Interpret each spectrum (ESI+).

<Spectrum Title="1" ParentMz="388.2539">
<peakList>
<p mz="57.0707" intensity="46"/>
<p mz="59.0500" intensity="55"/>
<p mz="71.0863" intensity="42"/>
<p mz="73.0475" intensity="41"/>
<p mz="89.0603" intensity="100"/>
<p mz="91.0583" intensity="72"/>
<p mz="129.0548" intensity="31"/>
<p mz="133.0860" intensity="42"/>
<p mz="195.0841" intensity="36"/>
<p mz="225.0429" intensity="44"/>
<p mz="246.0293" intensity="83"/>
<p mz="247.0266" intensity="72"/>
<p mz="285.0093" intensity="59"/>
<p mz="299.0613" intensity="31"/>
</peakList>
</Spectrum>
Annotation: Low-mass fragments fit 129.0548 C6H9O3+, 89.0603 C4H9O2+, 71.0863 C5H11+, 59.0500 C3H7O+. Commonly read as 89.0603 (polyethylene glycol unit), though other structures fit. No formula scored well. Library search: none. Observed at 1909 s.

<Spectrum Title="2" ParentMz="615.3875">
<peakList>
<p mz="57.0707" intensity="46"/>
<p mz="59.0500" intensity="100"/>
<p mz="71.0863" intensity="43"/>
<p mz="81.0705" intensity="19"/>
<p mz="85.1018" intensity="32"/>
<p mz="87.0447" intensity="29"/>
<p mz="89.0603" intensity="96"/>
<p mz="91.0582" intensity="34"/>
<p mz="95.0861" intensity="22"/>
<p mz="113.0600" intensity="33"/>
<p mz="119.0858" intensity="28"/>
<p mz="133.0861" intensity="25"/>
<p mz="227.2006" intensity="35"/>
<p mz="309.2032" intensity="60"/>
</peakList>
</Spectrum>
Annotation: Low-mass fragments fit 119.0858 C9H11+, 113.0600 C6H9O2+, 95.0861 C7H11+, 89.0603 C4H9O2+, 87.0447 C4H7O2+, 85.1018 C6H13+, 81.0705 C6H9+, 71.0863 C5H11+, 59.0500 C3H7O+. Commonly read as 89.0603 (polyethylene glycol unit), though other structures fit. No formula scored well. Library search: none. Observed at 1903 s.

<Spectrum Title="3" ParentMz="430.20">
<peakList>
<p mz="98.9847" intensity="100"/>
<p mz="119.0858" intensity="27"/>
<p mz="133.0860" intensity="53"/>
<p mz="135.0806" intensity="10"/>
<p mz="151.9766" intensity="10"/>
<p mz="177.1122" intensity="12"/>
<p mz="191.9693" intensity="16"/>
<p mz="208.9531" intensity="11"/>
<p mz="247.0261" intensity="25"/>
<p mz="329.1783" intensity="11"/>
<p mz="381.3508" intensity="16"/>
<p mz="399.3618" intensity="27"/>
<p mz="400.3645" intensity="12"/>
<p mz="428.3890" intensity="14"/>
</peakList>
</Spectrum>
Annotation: Low-mass fragments fit 119.0858 C9H11+. No formula scored well. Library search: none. Observed at 1903 s.

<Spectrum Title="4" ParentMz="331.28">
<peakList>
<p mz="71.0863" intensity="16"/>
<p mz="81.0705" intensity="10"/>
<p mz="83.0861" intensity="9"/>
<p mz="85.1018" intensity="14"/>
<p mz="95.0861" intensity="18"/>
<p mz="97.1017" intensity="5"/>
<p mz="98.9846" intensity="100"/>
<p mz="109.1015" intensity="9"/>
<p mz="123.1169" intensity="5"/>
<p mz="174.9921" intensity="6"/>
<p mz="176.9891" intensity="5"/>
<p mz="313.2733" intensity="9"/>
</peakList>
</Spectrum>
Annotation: Low-mass fragments fit 109.1015 C8H13+, 97.1017 C7H13+, 95.0861 C7H11+, 85.1018 C6H13+, 83.0861 C6H11+, 81.0705 C6H9+, 71.0863 C5H11+. No formula scored well. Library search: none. Observed at 1904 s.

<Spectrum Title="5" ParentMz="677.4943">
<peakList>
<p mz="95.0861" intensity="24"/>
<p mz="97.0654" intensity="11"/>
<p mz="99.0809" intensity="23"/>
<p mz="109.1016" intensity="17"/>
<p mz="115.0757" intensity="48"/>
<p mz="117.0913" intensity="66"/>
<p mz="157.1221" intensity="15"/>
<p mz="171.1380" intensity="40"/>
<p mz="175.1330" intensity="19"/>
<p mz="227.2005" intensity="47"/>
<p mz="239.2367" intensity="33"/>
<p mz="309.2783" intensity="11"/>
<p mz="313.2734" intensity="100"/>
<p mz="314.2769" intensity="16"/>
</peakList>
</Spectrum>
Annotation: Low-mass fragments fit 117.0913 C6H13O2+, 115.0757 C6H11O2+, 109.1016 C8H13+, 99.0809 C6H11O+, 97.0654 C6H9O+, 95.0861 C7H11+. No formula scored well. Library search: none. Observed at 1910 s.

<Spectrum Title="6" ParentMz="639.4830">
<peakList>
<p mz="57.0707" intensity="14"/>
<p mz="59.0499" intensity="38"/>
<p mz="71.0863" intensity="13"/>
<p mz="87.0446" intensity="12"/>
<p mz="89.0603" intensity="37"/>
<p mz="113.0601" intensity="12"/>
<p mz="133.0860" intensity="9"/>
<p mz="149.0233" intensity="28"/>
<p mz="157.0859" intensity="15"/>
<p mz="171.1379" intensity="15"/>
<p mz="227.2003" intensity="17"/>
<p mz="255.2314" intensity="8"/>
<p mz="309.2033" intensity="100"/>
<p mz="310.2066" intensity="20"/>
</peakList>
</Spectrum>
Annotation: Low-mass fragments fit 113.0601 C6H9O2+, 89.0603 C4H9O2+, 87.0446 C4H7O2+, 71.0863 C5H11+, 59.0499 C3H7O+. Commonly read as 89.0603 (polyethylene glycol unit), though other structures fit. No formula scored well. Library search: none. Observed at 1906 s.

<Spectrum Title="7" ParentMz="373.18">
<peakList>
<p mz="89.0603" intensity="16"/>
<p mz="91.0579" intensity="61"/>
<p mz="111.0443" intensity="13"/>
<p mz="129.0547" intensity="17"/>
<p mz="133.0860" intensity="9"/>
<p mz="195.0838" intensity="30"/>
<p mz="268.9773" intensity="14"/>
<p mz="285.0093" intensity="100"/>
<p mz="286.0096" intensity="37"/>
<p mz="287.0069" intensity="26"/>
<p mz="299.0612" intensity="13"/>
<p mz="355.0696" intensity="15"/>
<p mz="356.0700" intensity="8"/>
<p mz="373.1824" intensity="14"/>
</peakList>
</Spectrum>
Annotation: Low-mass fragments fit 111.0443 C6H7O2+, 89.0603 C4H9O2+. Commonly read as 89.0603 (polyethylene glycol unit), though other structures fit. No formula scored well. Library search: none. Observed at 1906 s.

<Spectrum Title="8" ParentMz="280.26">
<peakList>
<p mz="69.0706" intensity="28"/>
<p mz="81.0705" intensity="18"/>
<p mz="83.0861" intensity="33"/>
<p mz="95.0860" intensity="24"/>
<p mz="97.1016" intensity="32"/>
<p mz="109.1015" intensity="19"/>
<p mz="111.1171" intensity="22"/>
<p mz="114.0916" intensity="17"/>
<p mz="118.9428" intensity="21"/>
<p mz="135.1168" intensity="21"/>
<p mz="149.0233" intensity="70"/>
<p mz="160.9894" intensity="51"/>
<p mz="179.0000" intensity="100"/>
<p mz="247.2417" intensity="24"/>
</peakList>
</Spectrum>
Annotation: Low-mass fragments fit 69.0706 C5H9+. No formula scored well. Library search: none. Observed at 1901 s.

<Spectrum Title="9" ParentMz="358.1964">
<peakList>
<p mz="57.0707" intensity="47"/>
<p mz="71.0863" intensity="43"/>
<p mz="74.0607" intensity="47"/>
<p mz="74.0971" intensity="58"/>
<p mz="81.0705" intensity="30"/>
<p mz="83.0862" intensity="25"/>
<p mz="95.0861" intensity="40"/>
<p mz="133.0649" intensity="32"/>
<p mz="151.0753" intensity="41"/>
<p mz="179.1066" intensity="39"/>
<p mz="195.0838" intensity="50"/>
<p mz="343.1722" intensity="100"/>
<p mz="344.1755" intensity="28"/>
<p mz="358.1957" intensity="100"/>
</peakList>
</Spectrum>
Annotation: Low-mass fragments fit 95.0861 C7H11+, 83.0862 C6H11+, 81.0705 C6H9+, 74.0971 C4H12N+, 74.0607 C3H8NO+, 71.0863 C5H11+. No formula scored well. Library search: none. Observed at 1906 s.

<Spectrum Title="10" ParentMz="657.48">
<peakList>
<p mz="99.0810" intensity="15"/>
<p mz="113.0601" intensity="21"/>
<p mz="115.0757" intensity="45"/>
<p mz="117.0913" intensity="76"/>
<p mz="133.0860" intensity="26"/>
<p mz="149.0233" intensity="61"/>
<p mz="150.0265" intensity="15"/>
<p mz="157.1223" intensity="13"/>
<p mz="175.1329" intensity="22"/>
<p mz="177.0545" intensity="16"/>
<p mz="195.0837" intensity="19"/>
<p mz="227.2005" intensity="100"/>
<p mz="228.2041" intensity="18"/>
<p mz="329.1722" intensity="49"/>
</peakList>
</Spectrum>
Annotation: Low-mass fragments fit 117.0913 C6H13O2+, 115.0757 C6H11O2+, 113.0601 C6H9O2+, 99.0810 C6H11O+. No formula scored well. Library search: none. Observed at 1907 s.

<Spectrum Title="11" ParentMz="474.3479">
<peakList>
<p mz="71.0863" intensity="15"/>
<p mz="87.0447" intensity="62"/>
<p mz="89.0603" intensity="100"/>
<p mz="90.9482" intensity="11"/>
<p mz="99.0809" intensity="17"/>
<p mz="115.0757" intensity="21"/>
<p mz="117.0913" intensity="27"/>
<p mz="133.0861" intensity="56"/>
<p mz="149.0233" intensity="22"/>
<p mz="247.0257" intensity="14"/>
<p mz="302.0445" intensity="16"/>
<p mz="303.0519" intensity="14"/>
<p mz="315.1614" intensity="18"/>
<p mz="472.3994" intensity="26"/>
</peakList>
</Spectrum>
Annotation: Low-mass fragments fit 117.0913 C6H13O2+, 115.0757 C6H11O2+, 99.0809 C6H11O+, 89.0603 C4H9O2+, 87.0447 C4H7O2+, 71.0863 C5H11+. Commonly read as 89.0603 (polyethylene glycol unit), though other structures fit. No formula scored well. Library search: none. Observed at 1905 s.

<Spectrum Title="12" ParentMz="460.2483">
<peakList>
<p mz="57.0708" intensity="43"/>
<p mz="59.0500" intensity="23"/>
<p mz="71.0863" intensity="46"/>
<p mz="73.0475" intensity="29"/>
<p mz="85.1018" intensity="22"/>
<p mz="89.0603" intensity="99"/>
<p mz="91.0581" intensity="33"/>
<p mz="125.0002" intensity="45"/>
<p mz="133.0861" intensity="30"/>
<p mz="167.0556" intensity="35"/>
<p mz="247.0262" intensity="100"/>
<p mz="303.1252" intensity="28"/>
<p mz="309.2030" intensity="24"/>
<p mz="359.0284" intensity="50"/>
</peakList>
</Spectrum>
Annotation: Low-mass fragments fit 89.0603 C4H9O2+, 85.1018 C6H13+, 71.0863 C5H11+, 59.0500 C3H7O+. Commonly read as 89.0603 (polyethylene glycol unit), though other structures fit. No formula scored well. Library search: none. Observed at 1908 s.

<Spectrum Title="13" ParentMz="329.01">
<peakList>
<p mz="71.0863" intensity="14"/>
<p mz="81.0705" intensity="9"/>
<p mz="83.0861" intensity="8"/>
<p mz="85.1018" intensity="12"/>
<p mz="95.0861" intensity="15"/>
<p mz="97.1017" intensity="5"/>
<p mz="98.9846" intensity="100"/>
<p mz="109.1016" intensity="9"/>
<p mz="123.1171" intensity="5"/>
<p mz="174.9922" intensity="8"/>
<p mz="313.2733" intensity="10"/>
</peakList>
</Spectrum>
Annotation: Low-mass fragments fit 109.1016 C8H13+, 95.0861 C7H11+, 85.1018 C6H13+, 83.0861 C6H11+, 81.0705 C6H9+, 71.0863 C5H11+. No formula scored well. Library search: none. Observed at 1910 s.

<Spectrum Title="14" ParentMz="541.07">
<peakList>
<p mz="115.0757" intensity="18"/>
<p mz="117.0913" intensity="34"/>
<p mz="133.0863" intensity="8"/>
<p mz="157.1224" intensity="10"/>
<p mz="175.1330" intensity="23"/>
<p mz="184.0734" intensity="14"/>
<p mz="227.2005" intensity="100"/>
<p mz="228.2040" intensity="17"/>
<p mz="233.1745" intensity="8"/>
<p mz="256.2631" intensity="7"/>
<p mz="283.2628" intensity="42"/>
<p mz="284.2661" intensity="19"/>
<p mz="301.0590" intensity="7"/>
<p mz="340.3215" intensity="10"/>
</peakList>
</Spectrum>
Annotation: Low-mass fragments fit 117.0913 C6H13O2+, 115.0757 C6H11O2+. No formula scored well. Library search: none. Observed at 1901 s.

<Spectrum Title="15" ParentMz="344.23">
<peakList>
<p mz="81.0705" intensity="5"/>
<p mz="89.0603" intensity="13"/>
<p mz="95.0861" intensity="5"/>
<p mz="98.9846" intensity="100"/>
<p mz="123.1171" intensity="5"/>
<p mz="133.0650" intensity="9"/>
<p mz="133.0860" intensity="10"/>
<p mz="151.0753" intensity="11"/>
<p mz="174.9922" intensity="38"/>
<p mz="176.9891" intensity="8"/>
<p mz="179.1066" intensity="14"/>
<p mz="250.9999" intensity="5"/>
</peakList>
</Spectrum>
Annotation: Low-mass fragments fit 133.0650 C9H9O+, 123.1171 C9H15+, 89.0603 C4H9O2+. No formula scored well. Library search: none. Observed at 1906 s.

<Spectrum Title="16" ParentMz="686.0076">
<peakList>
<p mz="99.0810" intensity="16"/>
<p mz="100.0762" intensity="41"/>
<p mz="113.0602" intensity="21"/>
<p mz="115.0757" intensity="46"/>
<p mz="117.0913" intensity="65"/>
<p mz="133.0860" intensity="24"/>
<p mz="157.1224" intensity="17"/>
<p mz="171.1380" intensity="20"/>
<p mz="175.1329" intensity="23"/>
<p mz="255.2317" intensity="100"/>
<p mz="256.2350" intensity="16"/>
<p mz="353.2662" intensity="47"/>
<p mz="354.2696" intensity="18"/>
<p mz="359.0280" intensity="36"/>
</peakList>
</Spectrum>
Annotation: Low-mass fragments fit 117.0913 C6H13O2+, 115.0757 C6H11O2+, 113.0602 C6H9O2+, 100.0762 C5H10NO+, 99.0810 C6H11O+. No formula scored well. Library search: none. Observed at 1908 s.

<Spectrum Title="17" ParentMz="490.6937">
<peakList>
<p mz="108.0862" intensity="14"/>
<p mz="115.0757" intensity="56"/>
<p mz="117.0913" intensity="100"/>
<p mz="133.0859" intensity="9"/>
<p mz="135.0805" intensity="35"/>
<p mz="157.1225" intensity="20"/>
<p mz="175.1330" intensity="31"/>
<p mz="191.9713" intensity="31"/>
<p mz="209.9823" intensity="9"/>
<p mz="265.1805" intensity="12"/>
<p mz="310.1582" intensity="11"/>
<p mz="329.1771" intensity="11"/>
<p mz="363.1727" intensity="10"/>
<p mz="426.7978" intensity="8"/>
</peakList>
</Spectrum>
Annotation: Low-mass fragments fit 117.0913 C6H13O2+, 115.0757 C6H11O2+. No formula scored well. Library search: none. Observed at 1902 s.

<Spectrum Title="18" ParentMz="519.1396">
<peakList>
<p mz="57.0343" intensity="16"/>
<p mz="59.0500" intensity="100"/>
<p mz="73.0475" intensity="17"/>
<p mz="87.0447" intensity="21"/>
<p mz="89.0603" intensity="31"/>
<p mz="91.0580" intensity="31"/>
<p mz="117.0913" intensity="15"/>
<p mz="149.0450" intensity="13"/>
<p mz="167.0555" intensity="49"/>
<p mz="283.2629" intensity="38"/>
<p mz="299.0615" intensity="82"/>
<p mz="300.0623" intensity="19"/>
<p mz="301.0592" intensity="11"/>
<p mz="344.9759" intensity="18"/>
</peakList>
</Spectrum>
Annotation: Reads as siloxane background ion. (p = 0.95). Observed at 1902 s.

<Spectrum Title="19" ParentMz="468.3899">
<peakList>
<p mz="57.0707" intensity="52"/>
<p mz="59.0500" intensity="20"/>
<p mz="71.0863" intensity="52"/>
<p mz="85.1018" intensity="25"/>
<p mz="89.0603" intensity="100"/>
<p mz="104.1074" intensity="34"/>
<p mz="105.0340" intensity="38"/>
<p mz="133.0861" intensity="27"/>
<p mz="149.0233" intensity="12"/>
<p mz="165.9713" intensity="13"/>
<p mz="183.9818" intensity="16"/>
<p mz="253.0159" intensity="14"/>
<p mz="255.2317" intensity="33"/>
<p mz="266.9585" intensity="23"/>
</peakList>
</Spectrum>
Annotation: Low-mass fragments fit 104.1074 C5H14NO+, 89.0603 C4H9O2+, 85.1018 C6H13+, 71.0863 C5H11+, 59.0500 C3H7O+. Commonly read as 104.1074 (choline), 89.0603 (polyethylene glycol unit), though other structures fit. No formula scored well. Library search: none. Observed at 1909 s.

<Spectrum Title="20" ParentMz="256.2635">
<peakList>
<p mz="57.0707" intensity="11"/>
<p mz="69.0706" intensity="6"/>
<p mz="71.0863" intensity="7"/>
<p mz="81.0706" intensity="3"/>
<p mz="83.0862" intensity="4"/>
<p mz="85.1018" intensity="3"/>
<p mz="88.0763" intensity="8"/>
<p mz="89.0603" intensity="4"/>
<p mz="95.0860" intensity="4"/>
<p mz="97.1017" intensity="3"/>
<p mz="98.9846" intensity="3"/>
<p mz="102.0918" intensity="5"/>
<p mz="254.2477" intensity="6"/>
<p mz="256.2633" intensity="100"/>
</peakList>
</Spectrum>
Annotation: Low-mass fragments fit 102.0918 C5H12NO+, 97.1017 C7H13+, 88.0763 C4H10NO+, 85.1018 C6H13+, 83.0862 C6H11+, 71.0863 C5H11+, 69.0706 C5H9+. No formula scored well. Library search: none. Observed at 1908 s.

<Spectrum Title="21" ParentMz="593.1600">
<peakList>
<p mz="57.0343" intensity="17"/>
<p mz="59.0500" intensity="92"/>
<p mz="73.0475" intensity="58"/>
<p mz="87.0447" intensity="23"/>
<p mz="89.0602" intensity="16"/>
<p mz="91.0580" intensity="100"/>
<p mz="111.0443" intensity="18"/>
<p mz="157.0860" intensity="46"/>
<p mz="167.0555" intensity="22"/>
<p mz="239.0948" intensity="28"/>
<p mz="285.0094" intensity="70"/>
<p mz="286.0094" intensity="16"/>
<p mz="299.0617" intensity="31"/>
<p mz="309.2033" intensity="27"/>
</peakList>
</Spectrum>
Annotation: Reads as siloxane background ion. (p = 0.95). Observed at 1903 s.

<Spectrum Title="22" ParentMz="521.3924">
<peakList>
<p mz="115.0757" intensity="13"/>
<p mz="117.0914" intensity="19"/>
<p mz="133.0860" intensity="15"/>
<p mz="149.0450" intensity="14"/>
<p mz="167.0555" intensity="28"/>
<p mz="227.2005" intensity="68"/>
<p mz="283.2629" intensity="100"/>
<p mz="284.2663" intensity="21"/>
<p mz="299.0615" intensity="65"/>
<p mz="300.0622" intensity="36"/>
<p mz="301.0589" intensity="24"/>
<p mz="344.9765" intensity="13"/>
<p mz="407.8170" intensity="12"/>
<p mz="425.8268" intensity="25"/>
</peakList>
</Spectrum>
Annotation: Low-mass fragments fit 117.0914 C6H13O2+, 115.0757 C6H11O2+. No formula scored well. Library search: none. Observed at 1901 s.

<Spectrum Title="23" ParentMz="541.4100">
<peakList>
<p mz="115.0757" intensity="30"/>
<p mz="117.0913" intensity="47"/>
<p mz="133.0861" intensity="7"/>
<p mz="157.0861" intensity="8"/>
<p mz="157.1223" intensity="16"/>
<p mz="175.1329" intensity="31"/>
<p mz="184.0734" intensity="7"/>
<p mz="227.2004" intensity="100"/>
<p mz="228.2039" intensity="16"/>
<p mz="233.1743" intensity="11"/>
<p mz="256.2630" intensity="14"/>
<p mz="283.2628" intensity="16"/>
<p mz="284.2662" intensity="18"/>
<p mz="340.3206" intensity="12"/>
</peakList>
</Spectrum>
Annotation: Low-mass fragments fit 117.0913 C6H13O2+, 115.0757 C6H11O2+. No formula scored well. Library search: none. Observed at 1904 s.

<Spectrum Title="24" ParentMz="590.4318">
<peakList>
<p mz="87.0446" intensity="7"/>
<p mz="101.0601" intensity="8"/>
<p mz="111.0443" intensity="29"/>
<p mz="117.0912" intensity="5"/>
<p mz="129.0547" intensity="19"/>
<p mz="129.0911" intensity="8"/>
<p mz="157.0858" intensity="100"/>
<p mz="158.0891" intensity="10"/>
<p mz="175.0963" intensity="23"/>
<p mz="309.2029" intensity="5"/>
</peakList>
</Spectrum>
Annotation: Low-mass fragments fit 111.0443 C6H7O2+, 101.0601 C5H9O2+, 87.0446 C4H7O2+. No formula scored well. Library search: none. Observed at 1904 s.

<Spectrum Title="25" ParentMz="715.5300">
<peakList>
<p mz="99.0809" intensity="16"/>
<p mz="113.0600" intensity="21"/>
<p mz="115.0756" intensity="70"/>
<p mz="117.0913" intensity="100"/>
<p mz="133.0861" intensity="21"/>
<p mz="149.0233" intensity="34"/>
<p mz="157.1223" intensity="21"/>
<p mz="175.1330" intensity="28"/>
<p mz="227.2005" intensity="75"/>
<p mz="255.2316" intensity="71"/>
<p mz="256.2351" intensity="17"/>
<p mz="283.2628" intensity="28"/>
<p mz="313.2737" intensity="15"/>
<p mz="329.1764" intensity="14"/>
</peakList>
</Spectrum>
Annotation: Low-mass fragments fit 117.0913 C6H13O2+, 115.0756 C6H11O2+, 113.0600 C6H9O2+, 99.0809 C6H11O+. No formula scored well. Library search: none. Observed at 1902 s.

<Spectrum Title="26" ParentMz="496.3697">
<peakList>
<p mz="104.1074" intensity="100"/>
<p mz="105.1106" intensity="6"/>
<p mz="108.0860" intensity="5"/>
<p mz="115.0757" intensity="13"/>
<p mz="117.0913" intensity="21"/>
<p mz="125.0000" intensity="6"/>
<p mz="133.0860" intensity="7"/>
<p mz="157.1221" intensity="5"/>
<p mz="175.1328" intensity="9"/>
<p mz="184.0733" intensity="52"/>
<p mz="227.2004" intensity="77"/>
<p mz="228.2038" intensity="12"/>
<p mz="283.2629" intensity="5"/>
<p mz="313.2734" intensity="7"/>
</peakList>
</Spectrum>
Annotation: Low-mass fragments fit 117.0913 C6H13O2+, 115.0757 C6H11O2+, 104.1074 C5H14NO+. Commonly read as 104.1074 (choline), though other structures fit. No formula scored well. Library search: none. Observed at 1904 s.

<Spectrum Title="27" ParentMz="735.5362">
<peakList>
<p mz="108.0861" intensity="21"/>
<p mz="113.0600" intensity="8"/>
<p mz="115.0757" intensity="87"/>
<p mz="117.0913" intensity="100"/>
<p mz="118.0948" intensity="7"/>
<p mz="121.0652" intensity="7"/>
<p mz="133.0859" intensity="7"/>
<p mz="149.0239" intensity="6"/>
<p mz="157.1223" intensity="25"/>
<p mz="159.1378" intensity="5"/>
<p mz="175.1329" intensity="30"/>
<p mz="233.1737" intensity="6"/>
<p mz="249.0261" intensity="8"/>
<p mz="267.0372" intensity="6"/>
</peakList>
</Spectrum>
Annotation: Low-mass fragments fit 121.0652 C8H9O+, 117.0913 C6H13O2+, 115.0757 C6H11O2+, 113.0600 C6H9O2+. No formula scored well. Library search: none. Observed at 1907 s.

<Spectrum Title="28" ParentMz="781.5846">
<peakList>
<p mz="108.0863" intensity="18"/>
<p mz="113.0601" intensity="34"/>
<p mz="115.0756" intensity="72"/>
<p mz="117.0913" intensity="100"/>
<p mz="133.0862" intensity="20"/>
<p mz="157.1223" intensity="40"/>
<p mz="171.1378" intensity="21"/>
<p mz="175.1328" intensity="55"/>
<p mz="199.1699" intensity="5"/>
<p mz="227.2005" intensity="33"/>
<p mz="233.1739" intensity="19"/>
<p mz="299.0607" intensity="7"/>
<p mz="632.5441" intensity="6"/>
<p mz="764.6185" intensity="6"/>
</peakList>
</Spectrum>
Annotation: Low-mass fragments fit 117.0913 C6H13O2+, 115.0756 C6H11O2+, 113.0601 C6H9O2+. No formula scored well. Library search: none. Observed at 1901 s.

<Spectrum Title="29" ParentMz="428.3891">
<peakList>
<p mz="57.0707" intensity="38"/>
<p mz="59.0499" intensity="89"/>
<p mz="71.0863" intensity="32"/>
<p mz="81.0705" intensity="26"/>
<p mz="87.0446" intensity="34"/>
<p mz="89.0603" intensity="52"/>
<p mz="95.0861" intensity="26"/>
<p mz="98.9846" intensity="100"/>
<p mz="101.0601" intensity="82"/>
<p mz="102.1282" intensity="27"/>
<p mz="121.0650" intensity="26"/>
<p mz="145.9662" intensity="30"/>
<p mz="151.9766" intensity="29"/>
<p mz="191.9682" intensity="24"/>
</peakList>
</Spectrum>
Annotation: Low-mass fragments fit 121.0650 C8H9O+, 102.1282 C6H16N+, 101.0601 C5H9O2+, 95.0861 C7H11+, 89.0603 C4H9O2+, 87.0446 C4H7O2+, 81.0705 C6H9+, 71.0863 C5H11+, 59.0499 C3H7O+, 57.0707 C4H9+. Commonly read as 89.0603 (polyethylene glycol unit), though other structures fit. No formula scored well. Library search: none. Observed at 1902 s.

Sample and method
Source: Theonella swinhoei
Acquired on: Q Exactive
Strain: yellow chemotype
Material: whole sponge
Dataset: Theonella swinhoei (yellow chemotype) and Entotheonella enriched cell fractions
